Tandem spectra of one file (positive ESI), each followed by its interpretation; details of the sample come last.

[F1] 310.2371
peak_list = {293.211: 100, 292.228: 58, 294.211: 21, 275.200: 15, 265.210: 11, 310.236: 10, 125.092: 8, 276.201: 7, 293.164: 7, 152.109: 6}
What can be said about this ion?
Ion formula probably C18H32NO3+. Elutes at 7.0 min.

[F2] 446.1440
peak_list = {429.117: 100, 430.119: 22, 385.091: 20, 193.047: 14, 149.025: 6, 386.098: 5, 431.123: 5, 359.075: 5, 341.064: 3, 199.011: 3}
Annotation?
Ion formula probably C22H24NO9+. This ion alone may not settle the call. Elutes at 6.8 min.

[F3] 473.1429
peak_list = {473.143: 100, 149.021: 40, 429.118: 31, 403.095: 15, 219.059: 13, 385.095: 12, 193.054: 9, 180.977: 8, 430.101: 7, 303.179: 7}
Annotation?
Ion formula probably C24H25O10+. This scan alone may not settle the call. Elutes at 6.7 min.

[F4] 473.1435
peak_list = {473.143: (100, "C24H25O10+ (precursor)"), 429.117: (38, "C22H21O9+ loss of C2H4O"), 149.023: (17, "C8H5O3+"), 403.100: (15, "C20H19O9+ loss of C4H6O"), 430.124: (12, "C22H22O9+•"), 193.049: (11, "C10H9O4+"), 385.090: (11, "C20H17O8+ loss of C4H8O2"), 150.027: 3, 404.098: 2, 341.065: 2}
Identity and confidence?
Tentatively O=C1OCCOCCOC(=O)c2cccc(c2)C(=O)OCCOCCOC(=O)c2cccc1c2 or a related isomer (C24H24O10, [M+H]+). Elutes at 6.8 min.
Possible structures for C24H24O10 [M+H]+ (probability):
  0.30 O=C1OCCOCCOC(=O)c2ccc(cc2)C(=O)OCCOCCOC(=O)c2ccc1cc2
  0.26 O=C1OCCOCCOC(=O)c2cccc(c2)C(=O)OCCOCCOC(=O)c2cccc1c2
  0.05 O=C1OCCOCCOC(=O)c2ccccc2C(=O)OCCOCCOC(=O)c2ccccc21
  0.39 other

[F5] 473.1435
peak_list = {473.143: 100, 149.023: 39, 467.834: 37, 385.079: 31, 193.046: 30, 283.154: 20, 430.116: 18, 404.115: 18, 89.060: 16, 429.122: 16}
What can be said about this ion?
Ion formula probably C24H25O10+. This scan alone may not settle the call. Some main peaks are unassigned, so the spectrum may be mixed. Elutes at 6.9 min.

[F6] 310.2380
peak_list = {293.210: (100, "C18H29O3+ loss of NH3"), 292.225: (35, "C18H30NO2+ loss of H2O"), 275.199: (33, "C18H27O2+ loss of H2O + NH3"), 294.215: 24, 273.022: 14, 308.225: 12, 170.118: 11, 212.084: 11, 248.065: 11, 83.078: 10}
Identity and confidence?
Ion formula probably C18H32NO3+. Elutes at 7.0 min.

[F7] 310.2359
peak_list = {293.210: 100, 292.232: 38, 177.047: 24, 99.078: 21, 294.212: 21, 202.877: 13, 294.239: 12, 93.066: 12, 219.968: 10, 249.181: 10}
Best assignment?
The ion is C18H32NO3+. This scan alone may not settle the call. Some main peaks are unassigned, so the spectrum may be mixed. Elutes at 6.9 min.

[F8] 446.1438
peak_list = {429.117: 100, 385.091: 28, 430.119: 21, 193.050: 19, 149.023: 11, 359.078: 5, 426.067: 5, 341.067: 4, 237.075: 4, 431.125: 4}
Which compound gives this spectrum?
Ion formula probably C22H24NO9+. This ion alone may not settle the call. Elutes at 6.7 min.

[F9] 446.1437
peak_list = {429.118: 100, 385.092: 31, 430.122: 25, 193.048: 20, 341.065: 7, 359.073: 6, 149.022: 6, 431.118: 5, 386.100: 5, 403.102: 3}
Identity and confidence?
Ion formula probably C22H24NO9+. This ion alone may not settle the call. Elutes at 6.8 min.

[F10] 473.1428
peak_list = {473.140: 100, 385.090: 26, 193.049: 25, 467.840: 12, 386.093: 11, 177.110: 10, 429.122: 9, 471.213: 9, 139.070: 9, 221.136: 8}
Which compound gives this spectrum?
Ion formula probably C24H25O10+. This scan alone may not settle the call. Elutes at 6.9 min.

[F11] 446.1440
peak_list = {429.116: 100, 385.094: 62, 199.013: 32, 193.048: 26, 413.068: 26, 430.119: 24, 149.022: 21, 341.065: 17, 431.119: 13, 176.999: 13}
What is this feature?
The ion is C22H24NO9+. This scan alone may not settle the call. Elutes at 6.7 min.

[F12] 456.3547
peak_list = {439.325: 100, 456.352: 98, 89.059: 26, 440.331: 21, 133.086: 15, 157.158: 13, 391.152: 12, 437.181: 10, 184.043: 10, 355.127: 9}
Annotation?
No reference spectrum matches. No formula scored well. Small ions: 157.158 C10H21O+, 89.059 C4H9O2+. Elutes at 7.1 min.

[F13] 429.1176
peak_list = {429.117: (100, "C22H21O9+ (precursor)"), 385.091: 31, 193.049: (17, "C10H9O4+"), 149.022: (9, "C8H5O3+"), 386.094: 7, 359.075: (6, "C18H15O8+ loss of C4H6O"), 341.062: (5, "C18H13O7+ loss of C4H8O2"), 237.074: (5, "C12H13O5+"), 403.101: (4, "C20H19O9+ loss of C2H2"), 194.051: 2}
Identity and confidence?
C22H21O9+; most likely C22H20O9 as [M+H]+. No structure assigned. Likely class: Carboxylic acids and derivatives. Elutes at 6.8 min.
Possible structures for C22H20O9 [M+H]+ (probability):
  0.30 O=C1OCCOCCOC(=O)c2ccc(cc2)C(=O)OCCOC(=O)c2ccc1cc2
  0.14 O=C1OCCOCCOC(=O)c2cccc(c2)C(=O)OCCOC(=O)c2cccc1c2
  0.09 O=C1OCCOCCOC(=O)c2ccccc2C(=O)OCCOC(=O)c2ccccc21
  0.47 other

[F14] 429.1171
peak_list = {429.117: (100, "C22H21O9+ (precursor)"), 385.090: (32, "C20H17O8+ loss of C2H4O"), 193.049: (18, "C10H9O4+"), 149.022: (10, "C8H5O3+"), 359.075: 6, 386.095: 5, 341.063: (5, "C18H13O7+ loss of C4H8O2"), 237.075: 5, 403.104: 2, 194.052: 2}
Best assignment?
C22H21O9+; most likely C22H20O9 as [M+H]+. No structure assigned. Elutes at 6.9 min.
Possible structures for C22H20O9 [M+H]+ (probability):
  0.27 O=C1OCCOCCOC(=O)c2cccc(c2)C(=O)OCCOC(=O)c2cccc1c2
  0.27 O=C1OCCOCCOC(=O)c2ccc(cc2)C(=O)OCCOC(=O)c2ccc1cc2
  0.46 other

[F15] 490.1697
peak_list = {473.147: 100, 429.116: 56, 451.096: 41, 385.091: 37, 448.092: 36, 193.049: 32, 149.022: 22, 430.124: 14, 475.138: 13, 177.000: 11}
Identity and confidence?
Ion formula probably C24H28NO10+. This ion alone may not settle the call. Elutes at 6.8 min.

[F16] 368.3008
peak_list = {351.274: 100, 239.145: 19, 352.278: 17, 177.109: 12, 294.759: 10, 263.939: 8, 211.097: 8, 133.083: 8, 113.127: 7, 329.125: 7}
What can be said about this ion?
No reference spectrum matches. No formula scored well. Losses from the precursor: NH3 to 351.274. Elutes at 7.0 min.

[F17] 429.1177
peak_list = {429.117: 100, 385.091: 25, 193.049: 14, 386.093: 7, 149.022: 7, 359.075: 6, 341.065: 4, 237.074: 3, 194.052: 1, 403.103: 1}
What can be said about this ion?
The ion is C22H21O9+. This scan alone may not settle the call. Elutes at 6.8 min.

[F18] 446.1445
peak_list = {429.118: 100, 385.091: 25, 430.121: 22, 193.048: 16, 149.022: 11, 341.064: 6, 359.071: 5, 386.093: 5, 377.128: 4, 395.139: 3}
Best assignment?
Ion formula probably C22H24NO9+. This ion alone may not settle the call. Elutes at 6.8 min.

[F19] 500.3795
peak_list = {500.378: (100, "C24H54NO9+ (precursor)"), 483.350: (65, "C24H51O9+ loss of NH3"), 484.359: 22, 89.057: 13, 177.110: 13, 133.085: (12, "C6H13O3+"), 201.185: 7, 371.227: (7, "C16H35O9+"), 485.360: 6, 281.266: 5}
Which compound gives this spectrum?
Ion formula probably C24H54NO9+. The call may need more than this one scan. Elutes at 7.1 min.
Possible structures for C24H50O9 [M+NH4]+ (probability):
  0.25 CCCCCCCCOCCOCCOCCOCCOCCOCCOCCOCCO
  0.05 CCCCC(CC)COCCOCCOCCOCCOCCOCCOCCOCCO
  0.70 other

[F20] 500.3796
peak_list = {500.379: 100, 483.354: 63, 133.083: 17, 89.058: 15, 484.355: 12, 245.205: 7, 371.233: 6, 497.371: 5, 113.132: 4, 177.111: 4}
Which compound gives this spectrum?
Ion formula probably C24H54NO9+. The call may need more than this one scan. Elutes at 7.2 min.

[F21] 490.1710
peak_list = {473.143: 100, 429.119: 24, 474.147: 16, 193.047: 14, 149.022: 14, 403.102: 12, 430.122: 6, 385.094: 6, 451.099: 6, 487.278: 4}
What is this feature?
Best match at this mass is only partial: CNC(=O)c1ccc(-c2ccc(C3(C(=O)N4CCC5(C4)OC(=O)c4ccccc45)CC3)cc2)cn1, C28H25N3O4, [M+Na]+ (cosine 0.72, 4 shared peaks). No formula scored well. Losses from the precursor: NH3 to 473.143. Elutes at 6.8 min.

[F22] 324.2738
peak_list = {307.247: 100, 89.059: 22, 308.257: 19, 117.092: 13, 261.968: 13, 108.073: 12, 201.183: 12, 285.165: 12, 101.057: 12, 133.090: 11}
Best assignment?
Ion formula probably C16H38NO5+. Elutes at 7.0 min.

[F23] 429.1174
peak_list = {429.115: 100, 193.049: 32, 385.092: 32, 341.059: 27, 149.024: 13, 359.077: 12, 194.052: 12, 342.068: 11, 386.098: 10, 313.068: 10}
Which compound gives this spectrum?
Ion formula probably C22H21O9+. This scan alone may not settle the call. Elutes at 6.7 min.

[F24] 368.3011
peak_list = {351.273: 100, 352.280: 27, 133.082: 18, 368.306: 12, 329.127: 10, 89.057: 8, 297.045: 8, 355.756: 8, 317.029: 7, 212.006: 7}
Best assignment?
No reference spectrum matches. No formula scored well. Losses from the precursor: NH3 to 351.273. Elutes at 7.0 min.

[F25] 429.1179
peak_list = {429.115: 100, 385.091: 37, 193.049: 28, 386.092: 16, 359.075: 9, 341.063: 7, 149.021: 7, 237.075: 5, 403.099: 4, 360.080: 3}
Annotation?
C22H21O9+; most likely C22H20O9 as [M+H]+. No structure assigned. Elutes at 6.7 min.

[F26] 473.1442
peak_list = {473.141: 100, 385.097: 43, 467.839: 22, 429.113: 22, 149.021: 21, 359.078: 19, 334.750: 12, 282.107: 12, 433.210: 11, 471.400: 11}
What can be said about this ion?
Ion formula probably C24H25O10+. This scan alone may not settle the call. Some main peaks are unassigned, so the spectrum may be mixed. Elutes at 6.9 min.

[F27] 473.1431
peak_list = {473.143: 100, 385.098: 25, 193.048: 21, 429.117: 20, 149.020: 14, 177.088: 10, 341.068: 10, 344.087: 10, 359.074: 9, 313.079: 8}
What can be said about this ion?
Ion formula probably C24H25O10+. This scan alone may not settle the call. Elutes at 7.0 min.

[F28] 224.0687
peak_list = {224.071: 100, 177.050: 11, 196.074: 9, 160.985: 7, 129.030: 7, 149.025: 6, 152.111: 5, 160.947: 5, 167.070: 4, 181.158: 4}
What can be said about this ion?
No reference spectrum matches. No formula scored well. Losses from the precursor: CO to 196.074. Small ions: 167.070 C9H11O3+. Elutes at 6.6 min.

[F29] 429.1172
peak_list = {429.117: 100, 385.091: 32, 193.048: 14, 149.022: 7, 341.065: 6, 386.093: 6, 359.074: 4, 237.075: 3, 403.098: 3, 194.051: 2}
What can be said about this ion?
The ion is C22H21O9+. This scan alone may not settle the call. Elutes at 6.8 min.

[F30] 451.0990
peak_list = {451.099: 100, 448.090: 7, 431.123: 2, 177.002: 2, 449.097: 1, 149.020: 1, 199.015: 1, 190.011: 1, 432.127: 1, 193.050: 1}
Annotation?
The ion is C22H20NaO9+. This ion alone may not settle the call. Elutes at 6.8 min.

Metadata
Mass spectrometer: maXis
This injection: run type: blank; method: maXis
Study: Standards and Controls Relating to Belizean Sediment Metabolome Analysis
Tags: Sediment metabolome
